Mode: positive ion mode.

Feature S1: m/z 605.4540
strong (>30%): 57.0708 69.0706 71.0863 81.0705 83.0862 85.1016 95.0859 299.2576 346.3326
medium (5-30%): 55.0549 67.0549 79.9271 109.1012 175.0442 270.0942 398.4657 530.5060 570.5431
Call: By mass alone: 109.1012 C8H13+, 95.0859 C7H11+, 85.1016 C6H13+, 83.0862 C6H11+, 81.0705 C6H9+, 69.0706 C5H9+, 67.0549 C5H7+, 55.0549 C4H7+. Formula: undetermined. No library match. tR 21.3 min.

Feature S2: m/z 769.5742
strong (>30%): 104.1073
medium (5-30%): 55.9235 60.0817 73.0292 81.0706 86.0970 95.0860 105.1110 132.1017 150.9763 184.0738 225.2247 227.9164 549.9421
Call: By mass alone: 104.1073 C5H14NO+, 95.0860 C7H11+, 86.0970 C5H12N+, 81.0706 C6H9+, 73.0292 C3H5O2+. Formula: undetermined. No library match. tR 21.0 min.

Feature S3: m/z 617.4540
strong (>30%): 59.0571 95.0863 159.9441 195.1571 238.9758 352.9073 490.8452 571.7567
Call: Best ion formula, uncertain: C34H66O7P+. A better scan would help confirm this. Much of the strong signal is not assigned to this ion. tR 21.1 min.

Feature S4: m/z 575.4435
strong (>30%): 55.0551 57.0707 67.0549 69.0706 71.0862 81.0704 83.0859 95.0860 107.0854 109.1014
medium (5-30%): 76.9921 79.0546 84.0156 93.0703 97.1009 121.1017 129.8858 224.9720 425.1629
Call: Ranked ion formulas (unconfirmed): C32H64O6P+ (score 0.52, explains 61%). Top candidate: [M+H]+ of C32H63O6P. Under C32H64O6P+: main product ions: 121.1017 C9H13+, 109.1014 C8H13+, 107.0854 C8H11+, 97.1009 C7H13+, 95.0860 C7H11+, 93.0703 C7H9+, 83.0859 C6H11+, 81.0704 C6H9+, 79.0546 C6H7+, 71.0862 C5H11+, 69.0706 C5H9+, 67.0549 C5H7+, 57.0707 C4H9+, 55.0551 C4H7+. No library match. tR 21.2 min.

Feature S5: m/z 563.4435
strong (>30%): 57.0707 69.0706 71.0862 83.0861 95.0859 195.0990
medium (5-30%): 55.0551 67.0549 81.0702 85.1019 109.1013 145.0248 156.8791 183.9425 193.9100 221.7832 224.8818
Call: Likely formula C36H60O3 ([M+Na]+, ion C36H60NaO3+). A better scan would help confirm this. tR 21.3 min.
Ranked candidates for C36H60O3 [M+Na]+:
CC(=O)CCCCCCC(=O)OC1CCC2(C)C(=CCC3C2CCC2(C)C(C(C)CCCC(C)C)CCC32)C1, p=12%
CC(C)CCCC(C)C1CCC2C3CC=C4CC(OC(=O)CCCCCCCC=O)CCC4(C)C3CCC12C, p=11%
something else, p=77%
Fragment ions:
m/z 55.0551 C4H7+
m/z 57.0707 C4H9+
m/z 67.0549 C5H7+
m/z 69.0706 C5H9+
m/z 71.0862 C5H11+
m/z 81.0702 C6H9+
m/z 83.0861 C6H11+
m/z 85.1019 C6H13+
m/z 95.0859 C7H11+
m/z 109.1013 C8H13+
m/z 195.0990 C9H16NaO3+

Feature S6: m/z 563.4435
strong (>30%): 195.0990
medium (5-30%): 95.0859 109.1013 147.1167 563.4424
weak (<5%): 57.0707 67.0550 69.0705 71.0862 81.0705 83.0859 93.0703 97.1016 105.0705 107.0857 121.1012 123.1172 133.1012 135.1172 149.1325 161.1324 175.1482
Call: Best ion formula, uncertain: C36H60NaO3+. tR 21.1 min.

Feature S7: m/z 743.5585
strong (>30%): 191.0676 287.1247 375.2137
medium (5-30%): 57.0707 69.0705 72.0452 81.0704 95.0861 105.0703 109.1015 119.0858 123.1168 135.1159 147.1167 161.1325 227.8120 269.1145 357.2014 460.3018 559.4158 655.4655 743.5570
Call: Best ion formula, uncertain: C47H76NaO5+. tR 21.3 min.

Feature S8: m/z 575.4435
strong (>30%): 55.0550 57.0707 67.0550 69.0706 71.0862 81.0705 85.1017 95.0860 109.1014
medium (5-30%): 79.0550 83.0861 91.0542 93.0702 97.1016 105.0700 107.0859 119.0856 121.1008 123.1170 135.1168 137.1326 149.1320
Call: Ranked ion formulas (unconfirmed): C32H64O6P+ (score 0.52, explains 82%). Top candidate: [M+H]+ of C32H63O6P. Under C32H64O6P+: peaks explained: 137.1326 C10H17+, 135.1168 C10H15+, 123.1170 C9H15+, 121.1008 C9H13+, 119.0856 C9H11+, 109.1014 C8H13+, 107.0859 C8H11+, 105.0700 C8H9+, 97.1016 C7H13+, 95.0860 C7H11+, 93.0702 C7H9+, 91.0542 C7H7+, 85.1017 C6H13+, 83.0861 C6H11+, 81.0705 C6H9+, 79.0550 C6H7+, 71.0862 C5H11+, 69.0706 C5H9+, 67.0550 C5H7+, 57.0707 C4H9+, 55.0550 C4H7+. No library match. tR 21.0 min.

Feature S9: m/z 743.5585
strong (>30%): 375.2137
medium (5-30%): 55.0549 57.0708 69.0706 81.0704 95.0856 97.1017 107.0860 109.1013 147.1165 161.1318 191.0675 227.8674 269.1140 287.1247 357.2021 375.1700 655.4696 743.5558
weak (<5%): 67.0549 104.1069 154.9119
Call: Best ion formula, uncertain: C47H76NaO5+. tR 21.4 min.

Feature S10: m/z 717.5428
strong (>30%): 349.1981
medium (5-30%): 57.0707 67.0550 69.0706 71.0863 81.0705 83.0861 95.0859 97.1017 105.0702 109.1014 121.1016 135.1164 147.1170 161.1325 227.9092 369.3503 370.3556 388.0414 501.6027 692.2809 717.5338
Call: By mass alone: 147.1170 C11H15+, 121.1016 C9H13+, 109.1014 C8H13+, 105.0702 C8H9+, 97.1017 C7H13+, 95.0859 C7H11+, 83.0861 C6H11+, 81.0705 C6H9+, 71.0863 C5H11+, 69.0706 C5H9+. Formula: undetermined. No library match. tR 21.1 min.

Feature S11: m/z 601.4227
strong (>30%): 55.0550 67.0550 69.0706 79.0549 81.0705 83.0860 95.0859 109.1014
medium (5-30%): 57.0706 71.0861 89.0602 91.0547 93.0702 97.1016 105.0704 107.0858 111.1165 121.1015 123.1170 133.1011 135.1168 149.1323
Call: By mass alone: 123.1170 C9H15+, 121.1015 C9H13+, 109.1014 C8H13+, 107.0858 C8H11+, 105.0704 C8H9+, 97.1016 C7H13+, 95.0859 C7H11+, 93.0702 C7H9+, 91.0547 C7H7+, 89.0602 C4H9O2+, 83.0860 C6H11+, 81.0705 C6H9+, 79.0549 C6H7+, 71.0861 C5H11+, 69.0706 C5H9+, 67.0550 C5H7+. Ranked ion formulas (unconfirmed): C33H62O7P+ (score 0.47, explains 84%). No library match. tR 21.1 min.

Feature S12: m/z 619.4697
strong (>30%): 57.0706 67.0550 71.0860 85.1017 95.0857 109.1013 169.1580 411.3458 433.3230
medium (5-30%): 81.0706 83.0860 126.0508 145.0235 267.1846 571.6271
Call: By mass alone: 109.1013 C8H13+, 95.0857 C7H11+, 85.1017 C6H13+, 83.0860 C6H11+, 81.0706 C6H9+, 71.0860 C5H11+, 67.0550 C5H7+. Formula: undetermined. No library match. tR 21.4 min.

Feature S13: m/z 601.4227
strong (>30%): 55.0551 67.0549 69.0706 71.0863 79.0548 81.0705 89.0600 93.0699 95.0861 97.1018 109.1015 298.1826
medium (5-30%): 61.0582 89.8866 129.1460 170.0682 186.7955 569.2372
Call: By mass alone: 109.1015 C8H13+, 97.1018 C7H13+, 95.0861 C7H11+, 93.0699 C7H9+, 89.0600 C4H9O2+, 81.0705 C6H9+, 79.0548 C6H7+, 69.0706 C5H9+, 67.0549 C5H7+. Formula: undetermined. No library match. tR 21.3 min.

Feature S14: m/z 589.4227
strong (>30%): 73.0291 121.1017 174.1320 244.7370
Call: Best ion formula, uncertain: C32H62O7P+. A better scan would help confirm this. tR 21.3 min.

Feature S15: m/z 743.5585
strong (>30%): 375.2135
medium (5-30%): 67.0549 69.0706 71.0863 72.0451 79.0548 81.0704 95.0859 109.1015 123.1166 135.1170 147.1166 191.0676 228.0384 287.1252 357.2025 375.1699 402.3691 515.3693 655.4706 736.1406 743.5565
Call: Best ion formula, uncertain: C47H76NaO5+. tR 21.5 min.

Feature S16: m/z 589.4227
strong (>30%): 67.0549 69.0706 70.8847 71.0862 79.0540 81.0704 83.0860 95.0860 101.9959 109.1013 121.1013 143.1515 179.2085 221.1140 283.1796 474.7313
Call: Best ion formula, uncertain: C32H62O7P+. A better scan would help confirm this. tR 21.3 min.
Fragment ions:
m/z 67.0549 C5H7+
m/z 69.0706 C5H9+
m/z 71.0862 C5H11+
m/z 79.0540 C6H7+
m/z 81.0704 C6H9+
m/z 83.0860 C6H11+
m/z 95.0860 C7H11+
m/z 109.1013 C8H13+
m/z 121.1013 C9H13+

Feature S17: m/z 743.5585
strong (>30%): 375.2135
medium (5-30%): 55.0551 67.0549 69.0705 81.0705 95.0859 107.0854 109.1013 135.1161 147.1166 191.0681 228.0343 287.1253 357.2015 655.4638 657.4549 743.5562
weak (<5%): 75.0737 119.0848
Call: Best ion formula, uncertain: C47H76NaO5+. tR 21.2 min.

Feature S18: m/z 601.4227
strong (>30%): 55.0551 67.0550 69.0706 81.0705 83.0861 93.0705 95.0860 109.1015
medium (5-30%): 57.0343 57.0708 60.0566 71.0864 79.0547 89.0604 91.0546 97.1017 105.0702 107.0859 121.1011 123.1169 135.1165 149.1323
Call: By mass alone: 123.1169 C9H15+, 109.1015 C8H13+, 107.0859 C8H11+, 105.0702 C8H9+, 97.1017 C7H13+, 95.0860 C7H11+, 93.0705 C7H9+, 91.0546 C7H7+, 89.0604 C4H9O2+, 83.0861 C6H11+, 81.0705 C6H9+, 79.0547 C6H7+, 69.0706 C5H9+. Formula: undetermined. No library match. tR 21.0 min.

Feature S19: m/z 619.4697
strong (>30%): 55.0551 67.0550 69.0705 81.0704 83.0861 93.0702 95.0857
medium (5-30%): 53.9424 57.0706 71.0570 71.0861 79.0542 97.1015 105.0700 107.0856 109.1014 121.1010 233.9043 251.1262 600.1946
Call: Tentatively the lipid PA O-31:1 (C34H67O7P, [M+H]+). A better scan would help confirm this. tR 21.0 min.
Fragment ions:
m/z 55.0551 C4H7+
m/z 57.0706 C4H9+
m/z 67.0550 C5H7+
m/z 69.0705 C5H9+
m/z 71.0861 C5H11+
m/z 79.0542 C6H7+
m/z 81.0704 C6H9+
m/z 83.0861 C6H11+
m/z 93.0702 C7H9+
m/z 95.0857 C7H11+
m/z 97.1015 C7H13+
m/z 105.0700 C8H9+
m/z 107.0856 C8H11+
m/z 109.1014 C8H13+
m/z 121.1010 C9H13+

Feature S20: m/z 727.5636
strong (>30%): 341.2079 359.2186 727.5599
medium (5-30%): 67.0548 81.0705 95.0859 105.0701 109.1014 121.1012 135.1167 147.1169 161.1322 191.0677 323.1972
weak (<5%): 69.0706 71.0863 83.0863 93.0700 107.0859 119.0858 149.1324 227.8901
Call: Best ion formula, uncertain: C47H76NaO4+. tR 21.4 min.

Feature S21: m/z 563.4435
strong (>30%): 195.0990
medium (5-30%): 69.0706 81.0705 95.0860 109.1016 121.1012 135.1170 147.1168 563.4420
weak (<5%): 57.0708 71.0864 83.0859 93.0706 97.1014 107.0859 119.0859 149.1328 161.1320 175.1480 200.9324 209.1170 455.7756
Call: Best ion formula, uncertain: C36H60NaO3+. Class: Steroids and steroid derivatives. tR 21.2 min.
Ranked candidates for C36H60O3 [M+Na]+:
CC(C)CCCC(C)C1CCC2C3CC=C4CC(OC(=O)CCCCCCCC=O)CCC4(C)C3CCC12C, p=34%
CC(=O)CCCCCCC(=O)OC1CCC2(C)C(=CCC3C2CCC2(C)C(C(C)CCCC(C)C)CCC32)C1, p=7%
something else, p=59%
Fragment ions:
m/z 57.0708 C4H9+
m/z 69.0706 C5H9+
m/z 81.0705 C6H9+
m/z 83.0859 C6H11+
m/z 93.0706 C7H9+
m/z 95.0860 C7H11+
m/z 109.1016 C8H13+
m/z 121.1012 C9H13+
m/z 135.1170 C10H15+
m/z 147.1168 C11H15+
m/z 149.1328 C11H17+
m/z 195.0990 C9H16NaO3+
m/z 563.4420 C36H60NaO3+ precursor

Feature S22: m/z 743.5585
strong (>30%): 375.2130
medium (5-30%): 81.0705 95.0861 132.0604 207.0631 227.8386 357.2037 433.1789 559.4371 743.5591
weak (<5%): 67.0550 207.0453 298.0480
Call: By mass alone: 95.0861 C7H11+, 81.0705 C6H9+. Formula: undetermined. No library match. tR 21.0 min.

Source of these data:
Sample origin: Homo sapiens
Mass spectrometer: Q Exactive Plus
Study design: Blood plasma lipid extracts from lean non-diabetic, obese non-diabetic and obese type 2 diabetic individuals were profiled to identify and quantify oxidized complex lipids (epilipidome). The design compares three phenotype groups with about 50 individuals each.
Extract: MTBE/methanol
Material: blood plasma
Data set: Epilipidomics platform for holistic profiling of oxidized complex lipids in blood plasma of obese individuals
